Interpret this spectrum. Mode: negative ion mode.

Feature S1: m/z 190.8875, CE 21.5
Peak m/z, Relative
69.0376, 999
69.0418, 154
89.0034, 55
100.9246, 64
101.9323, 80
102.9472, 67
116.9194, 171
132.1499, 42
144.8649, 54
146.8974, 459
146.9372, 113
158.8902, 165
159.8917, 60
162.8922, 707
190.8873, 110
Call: Likely inorganic or metal-containing ion. The spectrum may be mixed. Retention 16.5 min.

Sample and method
Species: Solanum lycopersicum
Instrument: Thermo Q Exactive Plus Orbitrap
Preparation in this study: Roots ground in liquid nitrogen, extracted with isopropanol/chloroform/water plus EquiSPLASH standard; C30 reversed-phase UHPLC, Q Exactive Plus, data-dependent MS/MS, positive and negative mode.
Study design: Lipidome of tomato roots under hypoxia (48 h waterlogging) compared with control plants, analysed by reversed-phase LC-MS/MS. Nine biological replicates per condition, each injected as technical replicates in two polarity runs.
This injection: method: C30 reversed phase, negative mode; strain: Moneymaker; material: roots; extract: isopropanol/chloroform/methanol lipid extraction; treatment: hypoxia (48 h waterlogging)
Data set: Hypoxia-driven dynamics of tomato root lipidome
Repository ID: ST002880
